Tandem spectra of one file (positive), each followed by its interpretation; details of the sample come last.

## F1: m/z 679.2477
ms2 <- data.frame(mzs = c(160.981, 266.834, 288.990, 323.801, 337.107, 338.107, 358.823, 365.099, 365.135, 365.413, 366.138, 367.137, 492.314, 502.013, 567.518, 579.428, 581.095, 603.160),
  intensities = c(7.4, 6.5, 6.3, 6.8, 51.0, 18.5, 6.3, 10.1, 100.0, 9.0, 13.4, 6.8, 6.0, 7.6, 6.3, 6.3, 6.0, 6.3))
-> Ion formula probably C35H35N8O5S+. A better scan would help confirm this. (p = 0.73). Observed at 77 s.
Possible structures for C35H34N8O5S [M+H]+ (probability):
- 0.20 [C-]#[N+]C(=Cc1cc2c(s1)-c1ccc(N(C)CCOC(=O)NCc3ccc(COc4nc(N)nc5nc[nH]c45)cc3)cc1C2(C)C)C(=O)OC
- 0.09 COC(=O)C(C#N)=Cc1cc2c(s1)-c1ccc(N(C)CCOC(=O)NCc3ccc(COc4nc(N)nc5nc[nH]c45)cc3)cc1C2(C)C
- 0.71 not listed
Peak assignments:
- m/z 367.137 C22H23O3S+

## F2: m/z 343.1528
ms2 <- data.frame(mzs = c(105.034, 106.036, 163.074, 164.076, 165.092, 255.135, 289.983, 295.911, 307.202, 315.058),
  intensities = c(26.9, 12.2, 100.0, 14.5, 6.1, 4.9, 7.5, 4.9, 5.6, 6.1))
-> [M+H]+ of C20H22O5, probably Di(propylene glycol) dibenzoate, CC(COCC(C)OC(=O)c1ccccc1)OC(=O)c1ccccc1. A better scan would help confirm this. (p = 0.71). Observed at 85 s.
Possible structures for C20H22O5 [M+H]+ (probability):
- 0.71 Di(propylene glycol) dibenzoate, CC(COCC(C)OC(=O)c1ccccc1)OC(=O)c1ccccc1
- 0.05 2-(2-benzoyloxypropoxy)propyl benzoate, CC(COC(=O)c1ccccc1)OCC(C)OC(=O)c1ccccc1
- 0.24 not listed
Peak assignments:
- m/z 163.074 C10H11O2+ (piece *CC(C)OC(=O)c1ccccc1)
- m/z 105.034 C7H5O+ benzoyl

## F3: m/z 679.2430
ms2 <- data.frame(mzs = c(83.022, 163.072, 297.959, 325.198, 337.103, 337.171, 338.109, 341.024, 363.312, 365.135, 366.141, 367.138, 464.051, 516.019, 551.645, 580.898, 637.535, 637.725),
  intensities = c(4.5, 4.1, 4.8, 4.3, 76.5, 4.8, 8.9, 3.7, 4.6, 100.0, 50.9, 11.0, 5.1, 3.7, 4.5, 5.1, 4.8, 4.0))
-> Ion formula probably C35H35N8O5S+. A better scan would help confirm this. (p = 0.72). Observed at 113 s.
Possible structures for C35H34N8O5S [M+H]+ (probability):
- 0.19 [C-]#[N+]C(=Cc1cc2c(s1)-c1ccc(N(C)CCOC(=O)NCc3ccc(COc4nc(N)nc5nc[nH]c45)cc3)cc1C2(C)C)C(=O)OC
- 0.10 COC(=O)C(C#N)=Cc1cc2c(s1)-c1ccc(N(C)CCOC(=O)NCc3ccc(COc4nc(N)nc5nc[nH]c45)cc3)cc1C2(C)C
- 0.71 not listed
Peak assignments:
- m/z 163.072 C6H7N6+

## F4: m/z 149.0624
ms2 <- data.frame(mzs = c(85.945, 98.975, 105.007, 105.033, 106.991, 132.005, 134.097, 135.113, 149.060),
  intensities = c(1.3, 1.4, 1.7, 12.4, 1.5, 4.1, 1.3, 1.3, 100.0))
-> No confident formula. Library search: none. Observed at 115 s.

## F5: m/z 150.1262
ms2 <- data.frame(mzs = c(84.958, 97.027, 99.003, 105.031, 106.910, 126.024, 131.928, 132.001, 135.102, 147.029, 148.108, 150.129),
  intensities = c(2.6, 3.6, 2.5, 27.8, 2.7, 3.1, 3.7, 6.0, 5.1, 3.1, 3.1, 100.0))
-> Low-mass fragments fit 135.102 C6H15O3+. No confident formula. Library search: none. Observed at 118 s.

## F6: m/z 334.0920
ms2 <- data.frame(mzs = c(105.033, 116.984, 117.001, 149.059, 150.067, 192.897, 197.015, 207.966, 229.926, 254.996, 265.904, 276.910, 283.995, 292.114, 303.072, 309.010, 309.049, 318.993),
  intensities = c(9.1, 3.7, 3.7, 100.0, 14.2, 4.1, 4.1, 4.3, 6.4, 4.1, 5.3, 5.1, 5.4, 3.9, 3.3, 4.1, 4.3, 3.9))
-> Candidate ion formulas, none certain: C16H16NO7+, score 0.76. The first would be C16H15NO7 as [M+H]+. Assuming C16H16NO7+: main product ions: 149.059 C9H9O2+, 105.033 C7H5O+. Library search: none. Observed at 121 s.

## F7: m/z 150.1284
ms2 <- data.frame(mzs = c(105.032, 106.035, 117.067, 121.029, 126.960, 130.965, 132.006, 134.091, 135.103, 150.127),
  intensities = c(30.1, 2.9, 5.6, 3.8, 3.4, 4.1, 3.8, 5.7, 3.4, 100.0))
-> Ion formula probably C10H16N+. A better scan would help confirm this. Observed at 122 s.

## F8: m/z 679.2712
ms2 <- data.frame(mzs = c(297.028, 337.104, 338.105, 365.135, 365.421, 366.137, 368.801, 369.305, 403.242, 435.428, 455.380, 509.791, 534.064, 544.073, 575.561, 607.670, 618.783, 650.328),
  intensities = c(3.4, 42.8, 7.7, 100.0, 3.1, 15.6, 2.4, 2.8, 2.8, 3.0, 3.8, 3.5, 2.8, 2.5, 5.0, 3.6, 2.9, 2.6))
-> Candidate ion formulas, none certain: C32H43N2O14+, score 0.09. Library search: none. Observed at 122 s.

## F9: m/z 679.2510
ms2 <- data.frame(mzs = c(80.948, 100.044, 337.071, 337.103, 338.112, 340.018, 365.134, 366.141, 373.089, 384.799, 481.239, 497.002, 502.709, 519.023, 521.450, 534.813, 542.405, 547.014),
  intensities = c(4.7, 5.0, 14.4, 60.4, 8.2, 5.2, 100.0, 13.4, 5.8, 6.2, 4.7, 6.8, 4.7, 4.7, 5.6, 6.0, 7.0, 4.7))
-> Candidate ion formulas, none certain: C33H44O13P+, score 0.10. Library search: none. Observed at 128 s.

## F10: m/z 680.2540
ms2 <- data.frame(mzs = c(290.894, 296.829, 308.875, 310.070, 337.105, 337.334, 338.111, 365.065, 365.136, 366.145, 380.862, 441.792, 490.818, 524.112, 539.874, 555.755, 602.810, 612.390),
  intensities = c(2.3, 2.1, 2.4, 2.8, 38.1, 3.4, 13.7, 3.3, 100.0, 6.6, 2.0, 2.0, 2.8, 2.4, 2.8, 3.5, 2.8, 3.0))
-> Candidate ion formulas, none certain: C30H43NNaO15+, score 0.11. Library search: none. Observed at 134 s.

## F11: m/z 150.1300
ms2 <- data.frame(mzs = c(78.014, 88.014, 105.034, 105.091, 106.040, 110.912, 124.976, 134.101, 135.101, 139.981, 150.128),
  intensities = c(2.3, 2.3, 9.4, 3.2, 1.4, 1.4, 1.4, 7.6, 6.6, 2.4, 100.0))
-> No confident formula. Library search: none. Observed at 159 s.

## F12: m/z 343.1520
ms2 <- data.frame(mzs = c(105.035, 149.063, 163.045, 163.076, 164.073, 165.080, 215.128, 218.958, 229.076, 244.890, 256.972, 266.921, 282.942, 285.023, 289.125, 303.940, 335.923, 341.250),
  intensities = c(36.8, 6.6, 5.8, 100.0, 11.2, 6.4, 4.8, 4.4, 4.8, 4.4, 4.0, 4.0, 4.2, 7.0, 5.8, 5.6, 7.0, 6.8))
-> Tentatively Di(propylene glycol) dibenzoate, CC(COCC(C)OC(=O)c1ccccc1)OC(=O)c1ccccc1 (C20H22O5, [M+H]+). A better scan would help confirm this. (p = 0.55). Observed at 165 s.
Possible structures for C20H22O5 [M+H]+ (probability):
- 0.55 Di(propylene glycol) dibenzoate, CC(COCC(C)OC(=O)c1ccccc1)OC(=O)c1ccccc1
- 0.10 2-(2-benzoyloxypropoxy)propyl benzoate, CC(COC(=O)c1ccccc1)OCC(C)OC(=O)c1ccccc1
- 0.09 3-(3-benzoyloxypropoxy)propyl benzoate, O=C(OCCCOCCCOC(=O)c1ccccc1)c1ccccc1
- 0.08 2-(1-benzoyloxypropan-2-yloxy)propyl benzoate, CC(COC(=O)c1ccccc1)OC(C)COC(=O)c1ccccc1
- 0.18 not listed
Peak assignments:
- m/z 163.076 C10H11O2+

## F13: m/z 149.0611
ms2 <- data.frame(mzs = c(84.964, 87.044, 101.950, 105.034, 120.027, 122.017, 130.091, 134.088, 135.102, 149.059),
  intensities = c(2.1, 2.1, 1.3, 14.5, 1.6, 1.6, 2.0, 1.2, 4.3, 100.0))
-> Low-mass fragments fit 87.044 C4H7O2+. No confident formula. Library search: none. Observed at 167 s.

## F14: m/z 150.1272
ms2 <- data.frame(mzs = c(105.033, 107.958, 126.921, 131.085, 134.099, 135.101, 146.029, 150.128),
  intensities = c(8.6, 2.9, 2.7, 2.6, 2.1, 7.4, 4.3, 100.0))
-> Ion formula probably C10H16N+. Observed at 172 s.

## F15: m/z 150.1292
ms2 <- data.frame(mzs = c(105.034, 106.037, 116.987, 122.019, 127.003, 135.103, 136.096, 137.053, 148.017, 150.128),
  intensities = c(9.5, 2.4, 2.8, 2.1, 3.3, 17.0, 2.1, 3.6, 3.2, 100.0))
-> No confident formula. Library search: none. Observed at 180 s.

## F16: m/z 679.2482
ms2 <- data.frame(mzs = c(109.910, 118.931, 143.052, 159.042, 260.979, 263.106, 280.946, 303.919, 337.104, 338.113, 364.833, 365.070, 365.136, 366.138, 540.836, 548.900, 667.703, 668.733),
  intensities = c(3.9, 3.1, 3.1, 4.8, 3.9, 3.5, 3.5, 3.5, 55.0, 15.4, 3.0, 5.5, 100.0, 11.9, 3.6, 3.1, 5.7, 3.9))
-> Ion formula probably C35H35N8O5S+. A better scan would help confirm this. (p = 0.53). Observed at 185 s.
Possible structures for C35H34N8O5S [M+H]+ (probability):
- 0.09 [C-]#[N+]C(=Cc1cc2c(s1)-c1ccc(N(C)CCOC(=O)NCc3ccc(COc4nc(N)nc5nc[nH]c45)cc3)cc1C2(C)C)C(=O)OC
- 0.05 COC(=O)C(C#N)=Cc1cc2c(s1)-c1ccc(N(C)CCOC(=O)NCc3ccc(COc4nc(N)nc5nc[nH]c45)cc3)cc1C2(C)C
- 0.86 not listed

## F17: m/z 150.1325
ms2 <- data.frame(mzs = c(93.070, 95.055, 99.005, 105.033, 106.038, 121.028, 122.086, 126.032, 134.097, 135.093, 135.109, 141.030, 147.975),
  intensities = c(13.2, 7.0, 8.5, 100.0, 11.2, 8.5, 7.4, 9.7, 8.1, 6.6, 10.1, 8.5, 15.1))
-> No confident formula. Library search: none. Observed at 199 s.

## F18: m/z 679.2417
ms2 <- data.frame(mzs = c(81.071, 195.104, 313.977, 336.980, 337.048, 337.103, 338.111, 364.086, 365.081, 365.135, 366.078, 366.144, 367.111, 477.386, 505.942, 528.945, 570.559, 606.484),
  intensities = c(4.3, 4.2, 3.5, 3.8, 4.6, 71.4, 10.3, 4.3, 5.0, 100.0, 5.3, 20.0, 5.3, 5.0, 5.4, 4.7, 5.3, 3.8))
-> Ion formula probably C35H35N8O5S+. A better scan would help confirm this. (p = 0.72). Observed at 224 s.
Possible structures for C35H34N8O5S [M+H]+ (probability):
- 0.19 [C-]#[N+]C(=Cc1cc2c(s1)-c1ccc(N(C)CCOC(=O)NCc3ccc(COc4nc(N)nc5nc[nH]c45)cc3)cc1C2(C)C)C(=O)OC
- 0.11 COC(=O)C(C#N)=Cc1cc2c(s1)-c1ccc(N(C)CCOC(=O)NCc3ccc(COc4nc(N)nc5nc[nH]c45)cc3)cc1C2(C)C
- 0.70 not listed

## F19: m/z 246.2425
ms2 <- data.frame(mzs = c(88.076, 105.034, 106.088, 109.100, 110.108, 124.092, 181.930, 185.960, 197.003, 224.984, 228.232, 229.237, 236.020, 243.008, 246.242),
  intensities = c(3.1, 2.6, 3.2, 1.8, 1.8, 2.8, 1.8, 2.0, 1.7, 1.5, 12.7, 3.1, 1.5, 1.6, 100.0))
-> The ion is C14H32NO2+. Observed at 234 s.

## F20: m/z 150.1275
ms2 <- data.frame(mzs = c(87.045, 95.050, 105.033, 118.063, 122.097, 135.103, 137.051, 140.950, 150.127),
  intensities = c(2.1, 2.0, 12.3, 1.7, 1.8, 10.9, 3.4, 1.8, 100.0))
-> Ion formula probably C10H16N+. Observed at 235 s.

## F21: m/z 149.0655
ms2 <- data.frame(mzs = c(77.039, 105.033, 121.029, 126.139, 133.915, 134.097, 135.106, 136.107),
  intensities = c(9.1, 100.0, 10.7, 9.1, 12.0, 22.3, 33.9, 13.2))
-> No confident formula. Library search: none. Observed at 238 s.

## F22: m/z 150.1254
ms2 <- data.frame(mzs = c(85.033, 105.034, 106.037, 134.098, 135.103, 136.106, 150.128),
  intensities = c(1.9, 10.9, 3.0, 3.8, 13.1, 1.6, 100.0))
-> The ion is C10H16N+. Observed at 239 s.

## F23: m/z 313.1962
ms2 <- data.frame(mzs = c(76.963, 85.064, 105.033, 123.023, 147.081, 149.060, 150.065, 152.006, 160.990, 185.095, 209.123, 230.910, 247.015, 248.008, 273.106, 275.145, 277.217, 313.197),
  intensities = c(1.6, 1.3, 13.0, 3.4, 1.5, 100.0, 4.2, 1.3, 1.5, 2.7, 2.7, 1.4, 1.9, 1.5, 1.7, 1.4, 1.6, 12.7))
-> Candidate ion formulas, none certain: C12H29N2O7+, score 0.08. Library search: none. Observed at 242 s.

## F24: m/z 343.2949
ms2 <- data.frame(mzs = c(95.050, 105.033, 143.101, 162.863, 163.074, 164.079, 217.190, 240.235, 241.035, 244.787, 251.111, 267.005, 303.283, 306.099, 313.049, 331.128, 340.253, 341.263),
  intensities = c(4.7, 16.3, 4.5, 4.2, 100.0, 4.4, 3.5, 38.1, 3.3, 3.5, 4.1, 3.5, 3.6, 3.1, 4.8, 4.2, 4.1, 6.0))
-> Ion formula probably C19H39N2O3+. A better scan would help confirm this. (p = 0.87). Observed at 269 s.
Peak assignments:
- m/z 163.074 C10H11O2+
- m/z 105.033 C7H5O+

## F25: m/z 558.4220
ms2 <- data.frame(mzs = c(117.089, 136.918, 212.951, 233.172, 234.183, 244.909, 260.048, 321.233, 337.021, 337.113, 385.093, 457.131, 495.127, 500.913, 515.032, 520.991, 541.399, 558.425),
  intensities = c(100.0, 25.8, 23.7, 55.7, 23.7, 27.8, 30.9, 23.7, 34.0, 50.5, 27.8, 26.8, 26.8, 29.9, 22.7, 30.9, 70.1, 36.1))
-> Ion formula probably C27H60NO10+. A better scan would help confirm this. Much of the strong signal is not assigned to this ion. Observed at 275 s.

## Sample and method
MS platform: maXis
Study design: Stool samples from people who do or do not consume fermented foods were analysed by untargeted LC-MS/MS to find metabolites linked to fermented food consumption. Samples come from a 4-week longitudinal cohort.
Sample: run type: blank
Title: Danone fermentation study
